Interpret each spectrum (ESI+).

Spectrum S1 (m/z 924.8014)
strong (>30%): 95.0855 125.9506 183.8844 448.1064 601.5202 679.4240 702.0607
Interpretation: Ion formula probably C59H106NO6+.

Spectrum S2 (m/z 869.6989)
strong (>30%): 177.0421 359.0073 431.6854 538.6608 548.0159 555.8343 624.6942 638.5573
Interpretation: The ion is C53H98KO6+. Another ion of the same compound would help confirm this.

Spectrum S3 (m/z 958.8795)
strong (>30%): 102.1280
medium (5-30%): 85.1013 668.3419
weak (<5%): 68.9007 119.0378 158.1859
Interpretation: Ion formula probably C61H116NO6+. Estimated probability 0.80.
Fragment ions: 85.1013: C6H13+

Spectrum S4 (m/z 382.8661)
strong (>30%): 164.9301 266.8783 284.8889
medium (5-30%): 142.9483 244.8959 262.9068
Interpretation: Likely inorganic or metal-containing ion. Estimated probability 0.80.

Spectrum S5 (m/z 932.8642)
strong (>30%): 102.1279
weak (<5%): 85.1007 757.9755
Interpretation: Ion formula probably C59H114NO6+. Likely class: Glycerolipids. Estimated probability 0.81.
Fragment ions: 85.1007: C6H13+

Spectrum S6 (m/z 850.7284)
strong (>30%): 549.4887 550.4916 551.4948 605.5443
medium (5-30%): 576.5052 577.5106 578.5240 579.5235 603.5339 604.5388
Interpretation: Unassigned.

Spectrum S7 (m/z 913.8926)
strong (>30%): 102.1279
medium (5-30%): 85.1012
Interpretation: Fragments with one fitting formula: 102.1279 C6H16N+, 85.1012 C6H13+.

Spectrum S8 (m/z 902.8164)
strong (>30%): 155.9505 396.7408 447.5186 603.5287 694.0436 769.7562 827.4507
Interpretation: The ion is C57H108NO6+. Much of the strong signal is not assigned to this ion.

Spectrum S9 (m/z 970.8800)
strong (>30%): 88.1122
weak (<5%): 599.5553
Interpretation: Ion formula probably C62H116NO6+. Estimated probability 0.81.

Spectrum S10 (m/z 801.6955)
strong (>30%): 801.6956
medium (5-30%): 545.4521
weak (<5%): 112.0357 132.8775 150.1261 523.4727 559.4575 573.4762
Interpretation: The ion is C49H94NaO6+. Another ion of the same compound would help confirm this.

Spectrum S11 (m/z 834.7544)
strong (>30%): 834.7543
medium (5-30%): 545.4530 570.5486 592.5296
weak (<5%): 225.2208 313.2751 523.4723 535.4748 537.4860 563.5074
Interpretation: The ion is C52H100NO6+. This scan alone may not settle the call.

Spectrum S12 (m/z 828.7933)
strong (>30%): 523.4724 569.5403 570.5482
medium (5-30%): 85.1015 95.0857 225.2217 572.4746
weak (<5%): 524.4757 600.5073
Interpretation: Fragments with one fitting formula: 95.0857 C7H11+, 85.1015 C6H13+.

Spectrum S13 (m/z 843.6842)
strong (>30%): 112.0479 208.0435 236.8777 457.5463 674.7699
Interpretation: The ion is C51H96KO6+. Another ion of the same compound would help confirm this. Much of the strong signal is not assigned to this ion.

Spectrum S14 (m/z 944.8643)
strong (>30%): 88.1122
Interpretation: Ion formula probably C60H114NO6+. Estimated probability 0.83.

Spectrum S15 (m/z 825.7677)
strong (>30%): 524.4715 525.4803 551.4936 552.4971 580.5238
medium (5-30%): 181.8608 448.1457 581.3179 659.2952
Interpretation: The ion is C50H101N2O6+.

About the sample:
Sample origin: Homo sapiens
MS platform: Thermo Q Exactive Orbitrap
Run details: extract: butanol-methanol (1:1); method: positive polarity, reversed-phase C18; strain: LNCaP AI; material: LNCaP AI cells; chromatography: Reversed phase; Acquity CSH C18 (100 x 2.1mm, 1.7um)
Title: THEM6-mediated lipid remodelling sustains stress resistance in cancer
